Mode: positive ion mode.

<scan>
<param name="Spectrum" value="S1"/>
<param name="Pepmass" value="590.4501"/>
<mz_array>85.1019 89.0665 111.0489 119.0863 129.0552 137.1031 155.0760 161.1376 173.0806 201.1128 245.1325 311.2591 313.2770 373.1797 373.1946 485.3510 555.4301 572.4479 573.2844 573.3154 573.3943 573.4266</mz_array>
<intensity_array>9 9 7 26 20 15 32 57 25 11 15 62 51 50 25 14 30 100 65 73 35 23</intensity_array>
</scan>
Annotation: Losses from the precursor: NH3 to 573.4266. Low-mass fragments fit 129.0552 C6H9O3+, 119.0863 C9H11+, 85.1019 C6H13+. No confident formula. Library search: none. tR 8.6 min.

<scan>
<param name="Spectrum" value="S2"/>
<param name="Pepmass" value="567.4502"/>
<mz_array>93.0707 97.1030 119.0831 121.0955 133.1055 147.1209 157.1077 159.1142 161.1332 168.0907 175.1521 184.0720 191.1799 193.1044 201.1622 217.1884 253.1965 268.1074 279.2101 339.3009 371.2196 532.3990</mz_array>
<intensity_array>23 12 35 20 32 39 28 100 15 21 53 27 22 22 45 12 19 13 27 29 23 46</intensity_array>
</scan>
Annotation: Ion formula probably C30H63O9+. Another ion of the same compound would help confirm this. tR 8.6 min.

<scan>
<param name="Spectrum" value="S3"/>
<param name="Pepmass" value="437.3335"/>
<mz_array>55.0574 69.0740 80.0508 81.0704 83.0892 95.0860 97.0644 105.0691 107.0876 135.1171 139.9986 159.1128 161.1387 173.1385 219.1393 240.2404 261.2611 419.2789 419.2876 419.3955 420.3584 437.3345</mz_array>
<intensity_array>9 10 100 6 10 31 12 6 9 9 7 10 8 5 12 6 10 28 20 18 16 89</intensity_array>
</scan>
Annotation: Low-mass fragments fit 135.1171 C10H15+, 95.0860 C7H11+, 81.0704 C6H9+. No confident formula. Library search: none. tR 8.6 min.

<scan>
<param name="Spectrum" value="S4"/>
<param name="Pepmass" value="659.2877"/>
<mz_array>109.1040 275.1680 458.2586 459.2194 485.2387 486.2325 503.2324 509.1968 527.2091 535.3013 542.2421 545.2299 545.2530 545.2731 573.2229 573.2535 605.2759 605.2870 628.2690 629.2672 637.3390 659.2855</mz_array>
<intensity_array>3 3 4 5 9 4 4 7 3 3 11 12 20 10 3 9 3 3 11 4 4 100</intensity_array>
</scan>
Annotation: Ion C37H40N4NaO6+, likely [M+Na]+ of C37H40N4O6; structure open. Likely class: Tetrapyrroles and derivatives. Another ion of the same compound would help confirm this. tR 8.7 min.
Fragment ions: 659.2855 C37H40N4NaO6+ precursor; 628.2690 C36H37N4NaO5+•; 573.2535 C35H33N4O4+ (C2H7NaO2 lost); 573.2229 C35H34NaO6+ (C2H6N4 lost); 275.1680 C9H24N4NaO4+

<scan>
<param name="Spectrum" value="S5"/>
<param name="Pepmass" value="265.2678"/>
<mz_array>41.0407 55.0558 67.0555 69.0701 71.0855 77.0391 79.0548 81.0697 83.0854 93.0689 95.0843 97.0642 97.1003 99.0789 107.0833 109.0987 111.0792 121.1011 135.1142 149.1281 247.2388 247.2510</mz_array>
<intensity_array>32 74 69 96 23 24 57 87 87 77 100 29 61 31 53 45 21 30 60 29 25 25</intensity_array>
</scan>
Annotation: No confident formula. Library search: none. tR 8.8 min.

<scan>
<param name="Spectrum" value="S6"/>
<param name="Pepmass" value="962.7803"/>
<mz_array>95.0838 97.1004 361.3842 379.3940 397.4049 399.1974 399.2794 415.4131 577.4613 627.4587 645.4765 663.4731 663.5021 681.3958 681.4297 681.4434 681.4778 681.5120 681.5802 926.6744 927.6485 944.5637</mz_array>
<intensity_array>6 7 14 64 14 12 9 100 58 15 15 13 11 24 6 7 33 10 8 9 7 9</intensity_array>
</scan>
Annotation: Ion formula probably C54H108NO12+. Another ion of the same compound would help confirm this. tR 8.9 min.
Fragment ions: 681.5120 C36H73O11+; 681.4778 C35H69O12+; 663.5021 C36H71O10+; 663.4731 C35H67O11+; 415.4131 C26H55O3+; 397.4049 C26H53O2+; 379.3940 C26H51O+; 361.3842 C26H49+; 97.1004 C7H13+

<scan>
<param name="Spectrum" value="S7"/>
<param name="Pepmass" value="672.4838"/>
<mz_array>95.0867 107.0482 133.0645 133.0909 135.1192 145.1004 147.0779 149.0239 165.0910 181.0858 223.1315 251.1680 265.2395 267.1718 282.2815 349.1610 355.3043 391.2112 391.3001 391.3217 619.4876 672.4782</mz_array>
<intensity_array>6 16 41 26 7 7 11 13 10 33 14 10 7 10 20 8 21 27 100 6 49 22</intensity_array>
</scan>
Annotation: Ion formula probably C40H66NO7+. tR 8.9 min.
Fragment ions: 672.4782 C40H66NO7+ precursor; 391.3217 C25H43O3+; 391.3001 C28H39O+; 391.2112 C22H31O6+; 349.1610 C26H21O+; 282.2815 C18H36NO+; 181.0858 C10H13O3+; 165.0910 C10H13O2+; 149.0239 C8H5O3+; 145.1004 C11H13+; 133.0645 C9H9O+; 107.0482 C7H7O+; 95.0867 C7H11+

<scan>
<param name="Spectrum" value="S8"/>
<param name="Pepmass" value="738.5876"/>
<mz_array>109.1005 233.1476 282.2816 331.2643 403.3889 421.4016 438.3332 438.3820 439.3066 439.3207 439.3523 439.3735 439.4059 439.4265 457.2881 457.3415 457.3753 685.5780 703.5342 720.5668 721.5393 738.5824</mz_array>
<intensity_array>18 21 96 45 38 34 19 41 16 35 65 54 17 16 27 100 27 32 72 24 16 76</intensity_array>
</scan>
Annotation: No confident formula. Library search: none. tR 9.0 min.

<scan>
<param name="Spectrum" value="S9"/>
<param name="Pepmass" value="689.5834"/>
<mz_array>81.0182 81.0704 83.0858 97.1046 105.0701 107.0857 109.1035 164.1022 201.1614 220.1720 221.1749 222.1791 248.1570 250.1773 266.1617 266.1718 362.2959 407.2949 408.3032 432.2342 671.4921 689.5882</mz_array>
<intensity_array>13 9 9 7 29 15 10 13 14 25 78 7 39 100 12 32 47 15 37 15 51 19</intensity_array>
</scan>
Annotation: Low-mass fragments fit 107.0857 C8H11+, 105.0701 C8H9+, 83.0858 C6H11+, 81.0704 C6H9+. No confident formula. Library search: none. tR 9.0 min.

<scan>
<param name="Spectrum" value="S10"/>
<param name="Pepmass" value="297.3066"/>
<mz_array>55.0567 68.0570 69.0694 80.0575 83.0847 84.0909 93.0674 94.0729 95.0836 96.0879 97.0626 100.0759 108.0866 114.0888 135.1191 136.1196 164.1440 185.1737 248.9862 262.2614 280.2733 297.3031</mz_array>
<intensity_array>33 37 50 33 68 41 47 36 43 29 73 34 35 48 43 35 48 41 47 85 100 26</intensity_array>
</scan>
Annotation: Low-mass fragments fit 83.0847 C6H11+, 69.0694 C5H9+. No confident formula. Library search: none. tR 9.1 min.

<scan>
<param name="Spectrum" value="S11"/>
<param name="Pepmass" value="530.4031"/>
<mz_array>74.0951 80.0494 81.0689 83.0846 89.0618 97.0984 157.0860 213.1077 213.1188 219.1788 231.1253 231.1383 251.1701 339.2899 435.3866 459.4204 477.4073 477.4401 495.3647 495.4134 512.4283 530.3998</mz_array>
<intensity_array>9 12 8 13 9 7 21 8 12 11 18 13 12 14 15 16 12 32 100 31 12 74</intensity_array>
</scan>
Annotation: Losses from the precursor: H2O + NH3 to 495.3647. Low-mass fragments fit 83.0846 C6H11+, 80.0494 C5H6N+. No confident formula. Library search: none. tR 9.1 min.

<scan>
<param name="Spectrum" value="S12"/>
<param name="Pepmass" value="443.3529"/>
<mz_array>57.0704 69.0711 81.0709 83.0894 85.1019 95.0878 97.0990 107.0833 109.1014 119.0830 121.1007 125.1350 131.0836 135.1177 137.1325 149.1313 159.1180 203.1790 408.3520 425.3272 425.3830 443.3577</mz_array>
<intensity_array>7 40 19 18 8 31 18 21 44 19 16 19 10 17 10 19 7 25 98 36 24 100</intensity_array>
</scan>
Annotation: Low-mass fragments fit 159.1180 C12H15+, 137.1325 C10H17+, 135.1177 C10H15+, 121.1007 C9H13+, 109.1014 C8H13+, 85.1019 C6H13+, 81.0709 C6H9+, 69.0711 C5H9+, 57.0704 C4H9+. No confident formula. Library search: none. tR 9.1 min.

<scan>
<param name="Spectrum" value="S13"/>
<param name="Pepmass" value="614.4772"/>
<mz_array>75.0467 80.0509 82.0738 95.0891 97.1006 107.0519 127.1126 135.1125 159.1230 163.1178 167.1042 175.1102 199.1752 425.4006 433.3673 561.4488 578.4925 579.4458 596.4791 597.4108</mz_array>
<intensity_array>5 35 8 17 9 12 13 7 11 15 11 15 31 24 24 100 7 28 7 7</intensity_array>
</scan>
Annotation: Low-mass fragments fit 135.1125 C5H15N2O2+, 127.1126 C8H15O+, 97.1006 C7H13+. No confident formula. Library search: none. tR 9.1 min.

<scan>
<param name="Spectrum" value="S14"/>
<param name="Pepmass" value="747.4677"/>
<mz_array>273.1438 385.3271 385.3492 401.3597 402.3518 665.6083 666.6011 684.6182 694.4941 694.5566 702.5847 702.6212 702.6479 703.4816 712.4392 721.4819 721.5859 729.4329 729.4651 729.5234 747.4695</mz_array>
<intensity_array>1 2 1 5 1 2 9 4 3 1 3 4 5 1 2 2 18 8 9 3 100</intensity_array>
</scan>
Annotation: Ion formula probably C40H68NaO11+. Another ion of the same compound would help confirm this. tR 9.1 min.

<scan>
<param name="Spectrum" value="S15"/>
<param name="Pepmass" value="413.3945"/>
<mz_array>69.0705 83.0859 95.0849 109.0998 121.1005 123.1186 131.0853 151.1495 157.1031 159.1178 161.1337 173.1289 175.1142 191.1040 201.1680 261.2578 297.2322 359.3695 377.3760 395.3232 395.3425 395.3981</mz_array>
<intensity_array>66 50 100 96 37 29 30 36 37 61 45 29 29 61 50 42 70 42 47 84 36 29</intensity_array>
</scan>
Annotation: Low-mass fragments fit 161.1337 C12H17+, 159.1178 C12H15+, 131.0853 C10H11+, 83.0859 C6H11+, 69.0705 C5H9+. No confident formula. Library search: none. tR 9.2 min.

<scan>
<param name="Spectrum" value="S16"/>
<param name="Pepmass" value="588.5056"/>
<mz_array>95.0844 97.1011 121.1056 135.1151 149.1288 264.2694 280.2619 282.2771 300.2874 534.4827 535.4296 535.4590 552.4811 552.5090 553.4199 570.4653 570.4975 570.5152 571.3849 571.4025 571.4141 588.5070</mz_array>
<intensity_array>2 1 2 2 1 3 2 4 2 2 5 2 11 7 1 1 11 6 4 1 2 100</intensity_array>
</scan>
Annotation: Losses from the precursor: H2O to 570.4975. Low-mass fragments fit 97.1011 C7H13+. No confident formula. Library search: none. tR 9.3 min.

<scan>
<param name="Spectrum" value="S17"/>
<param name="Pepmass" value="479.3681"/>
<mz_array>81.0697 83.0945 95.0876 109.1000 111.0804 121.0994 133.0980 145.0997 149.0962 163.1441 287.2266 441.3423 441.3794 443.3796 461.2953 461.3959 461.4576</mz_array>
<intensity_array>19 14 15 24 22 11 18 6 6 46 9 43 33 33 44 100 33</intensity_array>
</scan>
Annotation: Low-mass fragments fit 163.1441 C7H19N2O2+, 81.0697 C6H9+. No confident formula. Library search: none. tR 9.3 min.

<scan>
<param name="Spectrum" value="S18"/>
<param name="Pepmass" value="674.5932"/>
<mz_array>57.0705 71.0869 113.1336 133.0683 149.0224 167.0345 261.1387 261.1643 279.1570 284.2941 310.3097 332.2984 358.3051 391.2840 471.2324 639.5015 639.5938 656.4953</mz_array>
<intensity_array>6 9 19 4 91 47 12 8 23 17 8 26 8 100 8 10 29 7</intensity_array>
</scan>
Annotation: Low-mass fragments fit 113.1336 C8H17+, 57.0705 C4H9+. No confident formula. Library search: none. tR 9.3 min.

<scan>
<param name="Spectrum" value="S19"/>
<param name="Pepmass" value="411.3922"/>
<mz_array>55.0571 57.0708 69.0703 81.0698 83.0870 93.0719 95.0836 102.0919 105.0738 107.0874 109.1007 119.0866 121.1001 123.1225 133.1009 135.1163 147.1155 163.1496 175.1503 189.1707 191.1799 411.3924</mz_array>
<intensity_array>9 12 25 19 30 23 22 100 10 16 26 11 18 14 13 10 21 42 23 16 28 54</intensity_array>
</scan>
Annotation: Ion formula C25H51N2O2+; adduct and structure open. This scan alone may not settle the call. tR 9.4 min.
Fragment ions: 411.3924 C25H51N2O2+ precursor; 191.1799 C14H23+; 135.1163 C10H15+; 133.1009 C10H13+; 119.0866 C9H11+; 109.1007 C8H13+; 102.0919 C5H12NO+; 81.0698 C6H9+; 69.0703 C5H9+; 57.0708 C4H9+

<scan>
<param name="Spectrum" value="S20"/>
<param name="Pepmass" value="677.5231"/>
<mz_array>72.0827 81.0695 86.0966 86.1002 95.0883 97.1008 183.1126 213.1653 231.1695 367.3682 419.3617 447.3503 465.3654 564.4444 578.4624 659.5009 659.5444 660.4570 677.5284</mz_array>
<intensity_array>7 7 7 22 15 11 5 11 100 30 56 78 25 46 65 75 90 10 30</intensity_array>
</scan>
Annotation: Low-mass fragments fit 97.1008 C7H13+, 86.0966 C5H12N+, 81.0695 C6H9+. No confident formula. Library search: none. tR 9.4 min.

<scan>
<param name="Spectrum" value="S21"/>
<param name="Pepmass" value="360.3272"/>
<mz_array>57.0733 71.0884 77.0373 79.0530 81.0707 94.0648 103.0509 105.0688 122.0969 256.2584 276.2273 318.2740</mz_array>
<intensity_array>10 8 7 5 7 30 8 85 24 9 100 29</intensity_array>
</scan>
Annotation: Low-mass fragments fit 122.0969 C8H12N+, 94.0648 C6H8N+, 81.0707 C6H9+. No confident formula. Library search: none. tR 9.4 min.

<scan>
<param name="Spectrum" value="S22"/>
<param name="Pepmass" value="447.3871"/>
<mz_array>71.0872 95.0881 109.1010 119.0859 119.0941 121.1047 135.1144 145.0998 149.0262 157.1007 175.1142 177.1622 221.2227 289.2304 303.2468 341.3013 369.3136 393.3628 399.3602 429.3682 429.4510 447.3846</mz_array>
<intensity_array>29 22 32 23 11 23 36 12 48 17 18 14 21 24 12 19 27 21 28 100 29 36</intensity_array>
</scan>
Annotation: Low-mass fragments fit 157.1007 C12H13+, 119.0859 C9H11+, 109.1010 C8H13+. No confident formula. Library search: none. tR 9.5 min.

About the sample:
Source given for the study: unidentified soil organisms
Acquired on: TripleTOF 5600
Sample: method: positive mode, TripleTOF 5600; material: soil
Project: Nitrogen deposition soil samples
